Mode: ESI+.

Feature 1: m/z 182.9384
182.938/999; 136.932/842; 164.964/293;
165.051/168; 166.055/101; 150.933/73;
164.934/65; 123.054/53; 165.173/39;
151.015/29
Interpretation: Reads as inorganic or metal-containing ion. Confidence 0.80. Observed at 3.0 min.

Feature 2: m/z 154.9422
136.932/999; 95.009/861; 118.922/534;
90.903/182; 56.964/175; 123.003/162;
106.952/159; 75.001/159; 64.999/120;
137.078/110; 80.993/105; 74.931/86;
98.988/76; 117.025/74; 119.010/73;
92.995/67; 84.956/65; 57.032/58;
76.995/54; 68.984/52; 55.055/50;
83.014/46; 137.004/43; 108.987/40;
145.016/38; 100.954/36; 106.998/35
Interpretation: Reads as inorganic or metal-containing ion. Confidence 0.80. Observed at 3.0 min.

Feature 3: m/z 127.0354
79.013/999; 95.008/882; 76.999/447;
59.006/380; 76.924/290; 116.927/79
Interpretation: Reads as magnesium adduct ion (MgC3H7N2O2+). A better scan would help confirm this. Confidence 0.69. Observed at 3.0 min.

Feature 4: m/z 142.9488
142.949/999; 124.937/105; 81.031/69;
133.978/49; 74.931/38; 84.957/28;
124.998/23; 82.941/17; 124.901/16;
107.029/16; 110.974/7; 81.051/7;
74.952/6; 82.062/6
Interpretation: Reads as inorganic or metal-containing ion. Confidence 0.65. Observed at 3.1 min.

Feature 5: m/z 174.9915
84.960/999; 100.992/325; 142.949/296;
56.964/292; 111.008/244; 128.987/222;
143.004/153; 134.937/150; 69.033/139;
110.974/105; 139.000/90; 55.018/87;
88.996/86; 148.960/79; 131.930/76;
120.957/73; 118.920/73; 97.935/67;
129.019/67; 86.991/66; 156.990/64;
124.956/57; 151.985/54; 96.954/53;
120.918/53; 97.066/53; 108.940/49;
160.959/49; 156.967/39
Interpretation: Reads as inorganic or metal-containing ion. A better scan would help confirm this. Confidence 0.78. Observed at 3.1 min.

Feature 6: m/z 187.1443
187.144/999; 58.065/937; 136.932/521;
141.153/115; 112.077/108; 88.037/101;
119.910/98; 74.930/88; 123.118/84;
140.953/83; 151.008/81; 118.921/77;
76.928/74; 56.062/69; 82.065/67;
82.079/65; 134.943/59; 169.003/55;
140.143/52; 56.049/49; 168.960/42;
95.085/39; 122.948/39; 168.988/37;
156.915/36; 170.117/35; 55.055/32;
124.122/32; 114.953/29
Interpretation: Best ion formula, uncertain: C9H19N2O2+. A better scan would help confirm this. Observed at 3.2 min.

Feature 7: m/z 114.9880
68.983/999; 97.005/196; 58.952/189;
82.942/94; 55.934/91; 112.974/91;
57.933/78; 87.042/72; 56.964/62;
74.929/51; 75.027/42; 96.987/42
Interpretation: Reads as inorganic or metal-containing ion. Confidence 0.80. Observed at 3.2 min.

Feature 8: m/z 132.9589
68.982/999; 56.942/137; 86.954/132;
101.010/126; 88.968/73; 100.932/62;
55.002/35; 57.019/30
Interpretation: Reads as inorganic or metal-containing ion. Confidence 0.80. Observed at 3.2 min.

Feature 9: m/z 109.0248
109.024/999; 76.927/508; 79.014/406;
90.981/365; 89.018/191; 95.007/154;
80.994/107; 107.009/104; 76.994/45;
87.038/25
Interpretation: Neutral losses: HF to 89.018, C2H4 to 80.994, CH2O to 79.014. Observed at 3.3 min.

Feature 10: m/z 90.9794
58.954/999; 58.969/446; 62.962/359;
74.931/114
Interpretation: Reads as inorganic or metal-containing ion. Confidence 0.80. Observed at 3.5 min.

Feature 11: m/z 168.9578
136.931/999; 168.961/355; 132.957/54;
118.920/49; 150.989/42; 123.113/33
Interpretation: Reads as inorganic or metal-containing ion. Confidence 0.80. Observed at 3.5 min.

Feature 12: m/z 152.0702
106.066/999 (C7H8N+); 59.072/360; 58.065/226;
134.059/119; 104.014/84; 79.057/66;
112.989/41
Interpretation: Ion C8H10NO2+, likely [M+H]+ of C8H9NO2; structure open. Confidence 0.80. Observed at 3.5 min.

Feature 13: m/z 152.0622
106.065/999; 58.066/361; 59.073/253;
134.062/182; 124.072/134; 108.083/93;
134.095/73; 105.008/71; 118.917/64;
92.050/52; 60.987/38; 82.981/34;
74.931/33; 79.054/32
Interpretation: No annotation. Observed at 3.5 min.

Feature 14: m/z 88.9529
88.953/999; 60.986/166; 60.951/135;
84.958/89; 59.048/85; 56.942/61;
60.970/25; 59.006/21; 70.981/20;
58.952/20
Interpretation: Reads as inorganic or metal-containing ion. Confidence 0.80. Observed at 3.5 min.

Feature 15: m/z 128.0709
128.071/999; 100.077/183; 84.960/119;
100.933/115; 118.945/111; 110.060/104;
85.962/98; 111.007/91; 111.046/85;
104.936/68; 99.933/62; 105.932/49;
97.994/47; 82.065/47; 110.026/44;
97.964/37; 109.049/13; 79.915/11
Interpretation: Best ion formula, uncertain: C6H10NO2+. Observed at 3.6 min.

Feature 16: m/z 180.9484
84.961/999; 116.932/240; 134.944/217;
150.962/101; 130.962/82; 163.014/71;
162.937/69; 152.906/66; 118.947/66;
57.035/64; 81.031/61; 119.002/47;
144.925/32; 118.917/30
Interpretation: Reads as inorganic or metal-containing ion. Confidence 0.80. Observed at 3.6 min.

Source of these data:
Sample origin: Mus musculus
Instrument: 6545 Q-TOF LC/MS
Extract: chloroform-methanol-water (1:3:1)
Treatment: ARDS, sham treatment
Material: bronchoalveolar lavage fluid
Latitude and longitude as deposited: 40.00 N, 83.02 W
Health: ARDS
Data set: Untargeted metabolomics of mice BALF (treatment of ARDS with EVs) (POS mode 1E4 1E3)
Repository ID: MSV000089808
